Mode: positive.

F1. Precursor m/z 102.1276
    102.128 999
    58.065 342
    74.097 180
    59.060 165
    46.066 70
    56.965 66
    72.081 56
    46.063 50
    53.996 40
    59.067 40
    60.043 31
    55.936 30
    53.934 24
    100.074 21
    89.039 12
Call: Tentatively Triethylamine, CCN(CC)CC (C6H15N, [M+H]+). A better scan would help confirm this. Estimated probability 0.61. tR 673 s.
Annotated peaks: 58.065 C3H8N+; 72.081 C4H10N+; 74.097 C4H12N+; 102.128 C6H16N+ precursor
Possible structures for C6H15N [M+H]+ (probability): Triethylamine, CCN(CC)CC (61%); other (39%)

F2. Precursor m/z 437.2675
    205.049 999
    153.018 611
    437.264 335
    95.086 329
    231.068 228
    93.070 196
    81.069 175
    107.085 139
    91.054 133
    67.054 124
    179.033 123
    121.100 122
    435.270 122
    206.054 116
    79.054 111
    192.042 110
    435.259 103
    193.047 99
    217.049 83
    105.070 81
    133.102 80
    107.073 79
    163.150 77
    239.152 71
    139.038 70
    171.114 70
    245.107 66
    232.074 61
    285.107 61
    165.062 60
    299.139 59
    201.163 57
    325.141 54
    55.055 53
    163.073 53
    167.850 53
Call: [M+H]+ of C28H36O4; a weak lead is CCCCCC=CCC=CCC=CCC=CCCCc1cc(=O)c2c(O)cc(O)cc2o1 or something close to it. Estimated probability 0.55. tR 677 s.
Annotated peaks: 55.055 C4H7+; 67.054 C5H7+; 79.054 C6H7+; 81.069 C6H9+; 91.054 C7H7+; 93.070 C7H9+; 95.086 C7H11+; 105.070 C8H9+; 107.085 C8H11+; 121.100 C9H13+; 139.038 C7H7O3+; 153.018 C7H5O4+; 192.042 C10H8O4+•; 201.163 C15H21+; 205.049 C11H9O4+; 217.049 C12H9O4+
Possible structures (probability): CCCCCC=CCC=CCC=CCC=CCCCc1cc(=O)c2c(O)cc(O)cc2o1 as [M+H]+ (55%); CCCCCC=CCC=CCC=CCC=CCCCC1(O)CC(=O)c2c(O)cc(O)cc2O1 as [M+H-H2O]+ (4%); other (41%)

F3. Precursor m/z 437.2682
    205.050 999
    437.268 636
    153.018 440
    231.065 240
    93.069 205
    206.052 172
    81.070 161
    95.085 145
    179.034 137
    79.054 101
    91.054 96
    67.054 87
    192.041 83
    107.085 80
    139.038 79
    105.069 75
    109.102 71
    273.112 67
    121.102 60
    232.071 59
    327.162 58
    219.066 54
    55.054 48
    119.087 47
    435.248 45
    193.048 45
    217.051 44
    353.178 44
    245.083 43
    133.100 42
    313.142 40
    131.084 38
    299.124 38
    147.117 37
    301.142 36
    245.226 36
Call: [M+H]+ of C28H36O4; a weak lead is CCCCCC=CCC=CCC=CCC=CCCCc1cc(=O)c2c(O)cc(O)cc2o1 or something close to it. Estimated probability 0.57. tR 671 s.
Annotated peaks: 55.054 C4H7+; 67.054 C5H7+; 79.054 C6H7+; 81.070 C6H9+; 91.054 C7H7+; 93.069 C7H9+; 95.085 C7H11+; 105.069 C8H9+; 107.085 C8H11+; 109.102 C8H13+; 121.102 C9H13+; 139.038 C7H7O3+; 153.018 C7H5O4+; 179.034 C9H7O4+; 205.050 C11H9O4+; 219.066 C12H11O4+; 231.065 C13H11O4+; 273.112 C16H17O4+; 437.268 C28H37O4+ precursor
Possible structures (probability): CCCCCC=CCC=CCC=CCC=CCCCc1cc(=O)c2c(O)cc(O)cc2o1 as [M+H]+ (57%); CCCCCC=CCC=CCC=CCC=CCCCC1(O)CC(=O)c2c(O)cc(O)cc2O1 as [M+H-H2O]+ (4%); other (39%)

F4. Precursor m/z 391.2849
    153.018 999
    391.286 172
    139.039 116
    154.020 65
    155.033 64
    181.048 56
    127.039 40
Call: Likely formula C24H38O4 ([M+H]+, ion C24H39O4+). Estimated probability 0.76. tR 671 s.
Annotated peaks: 127.039 C6H7O3+; 139.039 C7H7O3+; 153.018 C7H5O4+; 391.286 C24H39O4+ precursor
Possible structures for C24H38O4 [M+H]+ (probability): 1-(2,4,6-trihydroxyphenyl)octadec-13-en-1-one, CCCCC=CCCCCCCCCCCCC(=O)c1c(O)cc(O)cc1O (17%); other (83%)

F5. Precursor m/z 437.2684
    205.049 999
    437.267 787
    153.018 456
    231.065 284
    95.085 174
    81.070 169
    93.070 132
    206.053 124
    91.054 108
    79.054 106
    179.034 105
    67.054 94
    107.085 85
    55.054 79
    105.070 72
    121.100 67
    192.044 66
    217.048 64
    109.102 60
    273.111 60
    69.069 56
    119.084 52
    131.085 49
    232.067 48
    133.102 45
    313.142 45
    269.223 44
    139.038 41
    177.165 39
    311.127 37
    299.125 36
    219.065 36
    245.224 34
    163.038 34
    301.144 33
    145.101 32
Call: [M+H]+ of C28H36O4; a weak lead is CCCCCC=CCC=CCC=CCC=CCCCc1cc(=O)c2c(O)cc(O)cc2o1 or something close to it. Estimated probability 0.57. tR 672 s.
Annotated peaks: 55.054 C4H7+; 67.054 C5H7+; 69.069 C5H9+; 79.054 C6H7+; 81.070 C6H9+; 91.054 C7H7+; 93.070 C7H9+; 95.085 C7H11+; 105.070 C8H9+; 107.085 C8H11+; 109.102 C8H13+; 131.085 C10H11+; 133.102 C10H13+; 139.038 C7H7O3+; 153.018 C7H5O4+; 179.034 C9H7O4+; 205.049 C11H9O4+; 217.048 C12H9O4+; 231.065 C13H11O4+; 273.111 C16H17O4+; 313.142 C19H21O4+; 437.267 C28H37O4+ precursor
Possible structures (probability): CCCCCC=CCC=CCC=CCC=CCCCc1cc(=O)c2c(O)cc(O)cc2o1 as [M+H]+ (57%); CCCCCC=CCC=CCC=CCC=CCCCC1(O)CC(=O)c2c(O)cc(O)cc2O1 as [M+H-H2O]+ (4%); other (39%)

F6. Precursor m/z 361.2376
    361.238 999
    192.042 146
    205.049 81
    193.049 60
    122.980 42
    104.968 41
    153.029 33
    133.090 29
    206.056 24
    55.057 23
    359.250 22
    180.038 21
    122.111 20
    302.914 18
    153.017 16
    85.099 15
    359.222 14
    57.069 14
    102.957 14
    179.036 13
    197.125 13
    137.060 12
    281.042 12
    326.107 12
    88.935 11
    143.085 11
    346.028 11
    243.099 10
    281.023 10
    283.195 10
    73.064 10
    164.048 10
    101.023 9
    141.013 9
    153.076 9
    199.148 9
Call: Ion formula probably C22H33O4+. Estimated probability 0.57. tR 676 s.
Annotated peaks: 57.069 C4H9+; 73.064 C4H9O+; 101.023 C4H5O3+; 137.060 C8H9O2+; 143.085 C11H11+; 192.042 C10H8O4+•; 193.049 C10H9O4+; 199.148 C15H19+; 205.049 C11H9O4+; 206.056 C11H10O4+•; 361.238 C22H33O4+ precursor
Possible structures for C22H32O4 [M+H]+ (probability): 5,7-dihydroxy-2-tridecylchromen-4-one, CCCCCCCCCCCCCc1cc(=O)c2c(O)cc(O)cc2o1 (14%); other (86%)

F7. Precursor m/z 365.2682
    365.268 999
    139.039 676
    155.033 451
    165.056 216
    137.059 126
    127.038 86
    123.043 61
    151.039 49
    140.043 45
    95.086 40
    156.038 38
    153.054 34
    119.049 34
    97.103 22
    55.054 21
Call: [M+H]+ of C22H36O4; a weak lead is 1-(2,4,6-trihydroxyphenyl)hexadecan-1-one, CCCCCCCCCCCCCCCC(=O)c1c(O)cc(O)cc1O or something close to it. Estimated probability 0.54. tR 668 s.
Annotated peaks: 95.086 C7H11+; 119.049 C8H7O+; 123.043 C7H7O2+; 127.038 C6H7O3+; 137.059 C8H9O2+; 139.039 C7H7O3+; 151.039 C8H7O3+; 153.054 C8H9O3+; 155.033 C7H7O4+; 365.268 C22H37O4+ precursor
Possible structures for C22H36O4 [M+H]+ (probability): 1-(2,4,6-trihydroxyphenyl)hexadecan-1-one, CCCCCCCCCCCCCCCC(=O)c1c(O)cc(O)cc1O (54%); 1-(2,3,4-trihydroxyphenyl)hexadecan-1-one, CCCCCCCCCCCCCCCC(=O)c1ccc(O)c(O)c1O (19%); other (27%)

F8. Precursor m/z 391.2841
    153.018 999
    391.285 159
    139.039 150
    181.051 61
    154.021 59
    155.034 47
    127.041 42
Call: Likely formula C24H38O4 ([M+H]+, ion C24H39O4+). Estimated probability 0.75. tR 669 s.
Annotated peaks: 139.039 C7H7O3+; 153.018 C7H5O4+; 155.034 C7H7O4+; 391.285 C24H39O4+ precursor
Possible structures for C24H38O4 [M+H]+ (probability): 1-(2,4,6-trihydroxyphenyl)octadec-13-en-1-one, CCCCC=CCCCCCCCCCCCC(=O)c1c(O)cc(O)cc1O (17%); other (83%)

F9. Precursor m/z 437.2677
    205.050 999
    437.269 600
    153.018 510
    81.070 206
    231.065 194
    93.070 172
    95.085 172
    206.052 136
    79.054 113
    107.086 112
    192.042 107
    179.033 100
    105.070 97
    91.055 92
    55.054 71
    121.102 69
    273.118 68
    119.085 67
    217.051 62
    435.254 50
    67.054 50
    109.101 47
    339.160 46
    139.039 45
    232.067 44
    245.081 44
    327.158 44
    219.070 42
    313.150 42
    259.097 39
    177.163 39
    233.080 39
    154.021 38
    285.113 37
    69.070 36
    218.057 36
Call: [M+H]+ of C28H36O4; a weak lead is CCCCCC=CCC=CCC=CCC=CCCCc1cc(=O)c2c(O)cc(O)cc2o1 or something close to it. Likely class: Benzopyrans. Estimated probability 0.57. tR 670 s.
Annotated peaks: 55.054 C4H7+; 67.054 C5H7+; 79.054 C6H7+; 81.070 C6H9+; 91.055 C7H7+; 93.070 C7H9+; 95.085 C7H11+; 105.070 C8H9+; 107.086 C8H11+; 109.101 C8H13+; 119.085 C9H11+; 121.102 C9H13+; 139.039 C7H7O3+; 153.018 C7H5O4+; 179.033 C9H7O4+; 192.042 C10H8O4+•; 205.050 C11H9O4+; 231.065 C13H11O4+; 245.081 C14H13O4+; 327.158 C20H23O4+; 339.160 C21H23O4+; 437.269 C28H37O4+ precursor
Possible structures (probability): CCCCCC=CCC=CCC=CCC=CCCCc1cc(=O)c2c(O)cc(O)cc2o1 as [M+H]+ (57%); CCCCCC=CCC=CCC=CCC=CCCCC1(O)CC(=O)c2c(O)cc(O)cc2O1 as [M+H-H2O]+ (4%); other (39%)

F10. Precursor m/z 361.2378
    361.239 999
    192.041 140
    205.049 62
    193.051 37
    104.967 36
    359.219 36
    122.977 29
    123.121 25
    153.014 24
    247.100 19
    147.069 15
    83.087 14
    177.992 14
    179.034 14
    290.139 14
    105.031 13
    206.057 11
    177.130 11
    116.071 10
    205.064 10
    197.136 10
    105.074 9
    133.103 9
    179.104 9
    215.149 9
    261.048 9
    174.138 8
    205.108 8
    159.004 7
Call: Ion formula probably C22H33O4+. A better scan would help confirm this. tR 676 s.

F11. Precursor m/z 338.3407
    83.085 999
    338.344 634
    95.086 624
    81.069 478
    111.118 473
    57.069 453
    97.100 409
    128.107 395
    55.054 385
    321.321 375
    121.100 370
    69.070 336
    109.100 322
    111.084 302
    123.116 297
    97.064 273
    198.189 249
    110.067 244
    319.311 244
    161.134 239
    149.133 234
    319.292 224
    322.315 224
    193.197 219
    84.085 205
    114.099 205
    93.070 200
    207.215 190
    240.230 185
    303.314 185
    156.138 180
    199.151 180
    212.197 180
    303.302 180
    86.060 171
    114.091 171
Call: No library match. Formula candidates: C22H44NO+ 0.68. The first would be C22H43NO as [M+H]+. If C22H44NO+: main product ions: 156.138 C9H18NO+, 149.133 C11H17+, 128.107 C7H14NO+, 114.091 C6H12NO+, 109.100 C8H13+, 97.064 C6H9O+, 95.086 C7H11+, 93.070 C7H9+, 86.060 C4H8NO+, 83.085 C6H11+, 81.069 C6H9+, 69.070 C5H9+, 55.054 C4H7+. tR 675 s.

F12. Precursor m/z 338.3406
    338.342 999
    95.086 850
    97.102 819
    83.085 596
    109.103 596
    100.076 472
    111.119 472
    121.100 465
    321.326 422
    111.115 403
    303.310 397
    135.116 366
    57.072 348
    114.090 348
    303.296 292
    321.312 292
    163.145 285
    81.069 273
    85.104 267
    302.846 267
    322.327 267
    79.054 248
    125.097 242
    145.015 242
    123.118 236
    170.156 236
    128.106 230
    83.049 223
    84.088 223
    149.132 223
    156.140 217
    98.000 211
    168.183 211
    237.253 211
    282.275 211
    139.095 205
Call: The ion is C22H44NO+. tR 679 s.

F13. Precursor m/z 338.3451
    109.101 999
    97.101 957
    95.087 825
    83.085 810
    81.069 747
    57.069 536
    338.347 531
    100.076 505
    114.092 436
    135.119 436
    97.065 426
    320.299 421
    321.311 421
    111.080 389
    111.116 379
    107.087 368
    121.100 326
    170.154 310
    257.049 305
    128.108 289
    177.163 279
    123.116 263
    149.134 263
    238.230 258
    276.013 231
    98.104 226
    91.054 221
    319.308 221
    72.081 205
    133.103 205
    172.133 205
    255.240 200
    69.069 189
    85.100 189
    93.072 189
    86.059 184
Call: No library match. Formula: undetermined. Low-mass fragments fit 121.100 C9H13+, 114.092 C6H12NO+, 111.116 C8H15+, 109.101 C8H13+, 100.076 C5H10NO+, 97.101 C7H13+, 97.065 C6H9O+, 91.054 C7H7+, 86.059 C4H8NO+, 83.085 C6H11+, 72.081 C4H10N+, 69.069 C5H9+, 57.069 C4H9+. tR 674 s.

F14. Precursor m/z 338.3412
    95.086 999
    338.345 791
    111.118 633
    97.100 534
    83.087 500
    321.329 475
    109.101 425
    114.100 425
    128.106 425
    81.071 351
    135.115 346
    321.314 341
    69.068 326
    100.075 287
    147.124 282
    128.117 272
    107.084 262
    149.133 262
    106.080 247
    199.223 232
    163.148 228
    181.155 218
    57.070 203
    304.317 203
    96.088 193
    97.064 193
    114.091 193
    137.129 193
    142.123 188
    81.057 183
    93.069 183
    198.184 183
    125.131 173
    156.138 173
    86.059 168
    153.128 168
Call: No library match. Formula: undetermined. Low-mass fragments fit 156.138 C9H18NO+, 142.123 C8H16NO+, 109.101 C8H13+, 97.100 C7H13+, 95.086 C7H11+, 93.069 C7H9+, 57.070 C4H9+. tR 676 s.

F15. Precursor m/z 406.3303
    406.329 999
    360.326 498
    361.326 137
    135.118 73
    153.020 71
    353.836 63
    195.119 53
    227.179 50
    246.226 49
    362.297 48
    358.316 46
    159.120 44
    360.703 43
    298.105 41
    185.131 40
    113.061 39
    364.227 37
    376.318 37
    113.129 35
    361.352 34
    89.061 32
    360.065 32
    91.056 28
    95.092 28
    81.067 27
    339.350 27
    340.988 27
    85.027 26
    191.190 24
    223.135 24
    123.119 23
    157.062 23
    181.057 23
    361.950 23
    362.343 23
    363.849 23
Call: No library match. Formula candidates: C25H44NO3+ 0.15. Neutral losses: CH2O2 to 360.326. Low-mass fragments fit 89.061 C4H9O2+. tR 673 s.

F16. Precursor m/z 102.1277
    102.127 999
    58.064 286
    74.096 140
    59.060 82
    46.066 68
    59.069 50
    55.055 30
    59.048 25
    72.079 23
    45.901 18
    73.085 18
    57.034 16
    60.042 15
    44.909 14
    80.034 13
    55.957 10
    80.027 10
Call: Tentatively Triethylamine, CCN(CC)CC (C6H15N, [M+H]+). A better scan would help confirm this. Estimated probability 0.58. tR 675 s.
Annotated peaks: 46.066 C2H8N+; 55.055 C4H7+; 58.064 C3H8N+; 74.096 C4H12N+; 102.127 C6H16N+ precursor
Possible structures for C6H15N [M+H]+ (probability): Triethylamine, CCN(CC)CC (58%); other (42%)

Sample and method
Organism: Dictyotales
Mass spectrometer: UHPLC-ESI-MS qTof
Preparation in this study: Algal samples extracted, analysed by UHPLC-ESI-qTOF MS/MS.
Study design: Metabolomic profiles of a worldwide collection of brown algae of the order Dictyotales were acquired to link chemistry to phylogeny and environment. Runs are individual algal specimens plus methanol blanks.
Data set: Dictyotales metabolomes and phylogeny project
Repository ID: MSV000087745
